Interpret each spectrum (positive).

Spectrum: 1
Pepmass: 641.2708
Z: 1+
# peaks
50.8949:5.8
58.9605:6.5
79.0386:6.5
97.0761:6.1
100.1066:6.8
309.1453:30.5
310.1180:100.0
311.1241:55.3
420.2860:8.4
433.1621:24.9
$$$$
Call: Low-mass fragments fit 97.0761 C5H9N2+, 79.0386 C2H7O3+. Ranked ion formulas (unconfirmed): C33H41N2O11+ (76% of fragment height). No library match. RT 417 s.

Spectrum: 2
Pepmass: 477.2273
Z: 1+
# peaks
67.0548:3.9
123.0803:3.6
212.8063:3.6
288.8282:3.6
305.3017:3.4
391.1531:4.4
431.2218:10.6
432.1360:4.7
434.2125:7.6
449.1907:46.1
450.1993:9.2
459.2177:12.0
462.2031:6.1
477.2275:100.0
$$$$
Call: Precursor loses H2O to 459.2177, CH2O2 to 431.2218. Low-mass fragments fit 67.0548 C5H7+. No confident formula. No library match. RT 419 s.

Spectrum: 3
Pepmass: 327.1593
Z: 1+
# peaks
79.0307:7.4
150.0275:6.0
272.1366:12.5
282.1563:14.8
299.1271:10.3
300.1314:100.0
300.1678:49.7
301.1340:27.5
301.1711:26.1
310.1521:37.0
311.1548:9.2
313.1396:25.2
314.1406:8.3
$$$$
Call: Likely metal adduct ion. Estimated probability 0.55. RT 409 s.

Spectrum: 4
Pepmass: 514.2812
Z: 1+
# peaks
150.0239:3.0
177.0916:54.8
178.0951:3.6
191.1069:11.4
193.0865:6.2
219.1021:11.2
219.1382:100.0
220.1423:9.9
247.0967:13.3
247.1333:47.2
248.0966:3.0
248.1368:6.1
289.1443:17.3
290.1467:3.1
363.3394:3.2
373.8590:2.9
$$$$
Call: Best ion formula, uncertain: C29H40NO7+. Estimated probability 0.60. RT 411 s.
Assigned peaks: 177.0916: C11H13O2+; 191.1069: C12H15O2+; 193.0865: C11H13O3+; 219.1021: C13H15O3+; 219.1382: C14H19O2+; 247.0967: C14H15O4+; 247.1333: C15H19O3+; 289.1443: C17H21O4+
Possible structures for C29H36O7 [M+NH4]+ (probability): CCCc1c(OCCCOc2ccc(C(C)=O)c(O)c2CC2CC2)ccc2c1OC(C(=O)OC)CC2 (0.04); C=CCc1c(OCCCOc2ccc3c(c2CCC)OC(C(=O)OC)CC3)ccc(C(C)=O)c1OC (0.04); CCCc1c(OCCCOc2ccc(C(C)=O)c(OC)c2CC2CC2)ccc2c1OC(C(=O)O)CC2 (0.03); not listed (0.89)

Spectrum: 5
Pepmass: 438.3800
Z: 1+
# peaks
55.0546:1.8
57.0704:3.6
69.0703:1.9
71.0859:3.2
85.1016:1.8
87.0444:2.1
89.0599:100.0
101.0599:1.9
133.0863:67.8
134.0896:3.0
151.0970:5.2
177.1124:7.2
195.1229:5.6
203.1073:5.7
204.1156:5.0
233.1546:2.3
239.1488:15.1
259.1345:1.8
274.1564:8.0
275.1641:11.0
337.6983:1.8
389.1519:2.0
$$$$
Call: Likely formula C23H48O6 ([M+NH4]+, ion C23H52NO6+). Class: Organooxygen compounds. Estimated probability 0.87. RT 410 s.
Assigned peaks: 151.0970: C6H15O4+; 195.1229: C8H19O5+; 239.1488: C10H23O6+
Possible structures for C23H48O6 [M+NH4]+ (probability): 2-[2-[2-[2-(2-tridecoxyethoxy)ethoxy]ethoxy]ethoxy]ethanol, CCCCCCCCCCCCCOCCOCCOCCOCCOCCO (0.13); CCCCCCCCCCCC(C)OCCOCCOCCOCCOCCO (in silico) (0.08); CCCCCCCC(CCCCC)OCCOCCOCCOCCOCCO (0.03); not listed (0.76)

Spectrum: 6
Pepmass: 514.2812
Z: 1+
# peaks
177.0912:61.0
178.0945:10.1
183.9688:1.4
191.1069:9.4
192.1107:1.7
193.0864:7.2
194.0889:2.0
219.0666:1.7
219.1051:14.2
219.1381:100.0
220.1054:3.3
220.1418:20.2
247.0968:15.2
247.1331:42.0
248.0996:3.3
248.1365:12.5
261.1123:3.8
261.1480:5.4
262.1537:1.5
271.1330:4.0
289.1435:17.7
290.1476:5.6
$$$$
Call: [M+NH4]+ of C29H36O7; a weak lead is C=C(C)C(=O)OCCOCCOc1ccc(C(C)(C)c2ccc(OCCOC(=O)C(=C)C)cc2)cc1 or something close to it. This scan alone may not settle the call. Estimated probability 0.68. RT 411 s.
Assigned peaks: 177.0912: C11H13O2+; 191.1069: C12H15O2+; 193.0864: C11H13O3+; 219.1051: C16H13N+•; 219.1381: C14H19O2+; 247.0968: C14H15O4+; 247.1331: C15H19O3+; 261.1480: C16H21O3+; 271.1330: C17H19O3+; 289.1435: C17H21O4+
Possible structures for C29H36O7 [M+NH4]+ (probability): C=C(C)C(=O)OCCOCCOc1ccc(C(C)(C)c2ccc(OCCOC(=O)C(=C)C)cc2)cc1 (0.32); not listed (0.68)

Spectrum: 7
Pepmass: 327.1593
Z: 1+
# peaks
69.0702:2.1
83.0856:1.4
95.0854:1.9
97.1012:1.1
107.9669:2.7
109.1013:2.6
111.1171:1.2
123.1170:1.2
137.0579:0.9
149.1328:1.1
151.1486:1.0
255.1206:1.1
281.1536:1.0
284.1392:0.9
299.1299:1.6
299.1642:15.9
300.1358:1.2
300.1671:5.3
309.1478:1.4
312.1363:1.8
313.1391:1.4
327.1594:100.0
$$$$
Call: [M+H]+ of C20H22O4; a weak lead is Uncinatone, CC1=C(C)C2=CC(=O)c3c(O)c4c(c(O)c3C2(C)CC1)OC(C)C4 or something close to it. Estimated probability 0.53. RT 415 s.
Assigned peaks: 69.0702: C5H9+; 83.0856: C6H11+; 95.0854: C7H11+; 97.1012: C7H13+; 109.1013: C8H13+; 111.1171: C8H15+; 123.1170: C9H15+; 149.1328: C11H17+; 281.1536: C19H21O2+ (CH2O2 lost); 299.1299: C18H19O4+ (C2H4 lost); 299.1642: C19H23O3+ (CO lost); 309.1478: C20H21O3+ (H2O lost); 312.1363: C19H20O4+•; 327.1594: precursor
Possible structures for C20H22O4 [M+H]+ (probability): Uncinatone, CC1=C(C)C2=CC(=O)c3c(O)c4c(c(O)c3C2(C)CC1)OC(C)C4 (0.18); garveatin B, CCc1c(C)cc2cc3c(c(O)c2c1O)C(=O)C(C)=C(O)C3(C)C (0.05); not listed (0.77)

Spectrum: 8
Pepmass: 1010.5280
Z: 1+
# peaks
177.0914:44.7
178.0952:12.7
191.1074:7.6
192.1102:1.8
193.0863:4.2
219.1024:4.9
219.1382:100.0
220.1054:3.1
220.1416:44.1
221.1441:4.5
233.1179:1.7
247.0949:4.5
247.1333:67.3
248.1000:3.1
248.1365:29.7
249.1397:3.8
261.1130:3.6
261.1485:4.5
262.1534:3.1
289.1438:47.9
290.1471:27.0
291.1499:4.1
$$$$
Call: Best ion formula, uncertain: C58H76NO14+. This ion alone may not settle the call. Estimated probability 0.77. RT 409 s.
Assigned peaks: 177.0914: C11H13O2+; 191.1074: C12H15O2+; 193.0863: C11H13O3+; 219.1024: C13H15O3+; 219.1382: C14H19O2+; 247.1333: C15H19O3+; 261.1485: C16H21O3+; 289.1438: C17H21O4+

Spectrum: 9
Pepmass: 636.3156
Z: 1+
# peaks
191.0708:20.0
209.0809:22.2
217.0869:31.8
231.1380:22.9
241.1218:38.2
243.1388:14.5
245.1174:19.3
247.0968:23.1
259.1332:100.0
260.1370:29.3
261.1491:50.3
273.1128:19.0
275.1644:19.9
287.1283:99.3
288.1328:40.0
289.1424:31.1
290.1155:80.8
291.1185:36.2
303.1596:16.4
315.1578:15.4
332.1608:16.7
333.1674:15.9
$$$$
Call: Ranked ion formulas (unconfirmed): C29H51NO12P+ (95% of fragment height). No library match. RT 421 s.

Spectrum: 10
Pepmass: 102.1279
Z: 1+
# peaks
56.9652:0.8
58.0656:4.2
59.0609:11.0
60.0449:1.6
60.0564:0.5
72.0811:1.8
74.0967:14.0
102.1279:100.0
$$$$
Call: [M+H]+ of C6H15N, probably Triethylamine, CCN(CC)CC. Class: Organonitrogen compounds. Estimated probability 0.80. RT 418 s.
Assigned peaks: 58.0656: C3H8N+ (C3H8 lost); 72.0811: C4H10N+ (C2H6 lost); 74.0967: C4H12N+ (C2H4 lost); 102.1279: precursor
Possible structures for C6H15N [M+H]+ (probability): Triethylamine, CCN(CC)CC (0.80); not listed (0.20)

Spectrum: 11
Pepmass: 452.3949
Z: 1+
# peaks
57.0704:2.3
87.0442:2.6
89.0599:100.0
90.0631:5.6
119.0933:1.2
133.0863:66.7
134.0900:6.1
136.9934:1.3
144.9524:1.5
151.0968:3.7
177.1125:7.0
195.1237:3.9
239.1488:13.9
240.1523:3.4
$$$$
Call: [M+NH4]+ of C24H50O6; probably CCCCCCCCCCCCCCOCCOCCOCCOCCOCCO or a near isomer. Class: Organooxygen compounds. Estimated probability 0.73. RT 426 s.
Assigned peaks: 239.1488: C10H23O6+
Possible structures for C24H50O6 [M+NH4]+ (probability): CCCCCCCCCCCCCCOCCOCCOCCOCCOCCO (0.73); not listed (0.27)

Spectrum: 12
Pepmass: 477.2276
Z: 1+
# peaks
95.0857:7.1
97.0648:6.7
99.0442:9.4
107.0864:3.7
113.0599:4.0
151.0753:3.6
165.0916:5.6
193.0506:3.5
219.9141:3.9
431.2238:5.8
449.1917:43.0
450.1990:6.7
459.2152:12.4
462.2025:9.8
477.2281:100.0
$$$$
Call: Precursor loses CH2O2 to 431.2238. Low-mass fragments fit 107.0864 C8H11+, 95.0857 C7H11+. No confident formula. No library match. RT 425 s.

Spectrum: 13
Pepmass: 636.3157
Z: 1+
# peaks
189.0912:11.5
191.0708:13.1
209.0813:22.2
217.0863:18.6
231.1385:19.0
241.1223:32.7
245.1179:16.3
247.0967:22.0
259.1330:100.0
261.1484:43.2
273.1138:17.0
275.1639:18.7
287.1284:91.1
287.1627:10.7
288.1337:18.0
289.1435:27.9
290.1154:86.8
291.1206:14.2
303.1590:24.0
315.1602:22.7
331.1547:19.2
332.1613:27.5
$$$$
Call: Ranked ion formulas (unconfirmed): C29H51NO12P+ (100% of fragment height). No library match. RT 422 s.

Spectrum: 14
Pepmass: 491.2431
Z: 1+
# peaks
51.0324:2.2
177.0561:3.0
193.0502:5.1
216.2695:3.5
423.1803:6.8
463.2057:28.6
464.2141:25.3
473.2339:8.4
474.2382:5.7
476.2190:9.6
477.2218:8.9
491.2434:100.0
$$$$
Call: Precursor loses H2O to 473.2339, C5H8 to 423.1803. No confident formula. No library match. RT 417 s.

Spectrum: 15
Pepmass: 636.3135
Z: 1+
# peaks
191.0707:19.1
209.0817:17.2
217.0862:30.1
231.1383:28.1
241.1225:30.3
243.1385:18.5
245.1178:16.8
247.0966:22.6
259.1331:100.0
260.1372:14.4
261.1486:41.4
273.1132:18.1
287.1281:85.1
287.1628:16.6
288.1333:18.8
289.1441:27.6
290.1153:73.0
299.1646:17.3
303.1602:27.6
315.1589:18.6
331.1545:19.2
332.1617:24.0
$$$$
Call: Ranked ion formulas (unconfirmed): C29H51NO12P+ (100% of fragment height). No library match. RT 423 s.

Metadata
Source: Homo sapiens
MS platform: Q Exactive
Study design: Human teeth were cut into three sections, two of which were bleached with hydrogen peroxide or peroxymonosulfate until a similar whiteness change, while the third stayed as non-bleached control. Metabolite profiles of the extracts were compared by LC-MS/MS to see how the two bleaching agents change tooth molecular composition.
Treatment: peroxymonosulfate bleaching
Material: tooth crown (enamel and dentin)
Method: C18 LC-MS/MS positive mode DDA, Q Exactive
Project: phase 3 300 human teeth samples
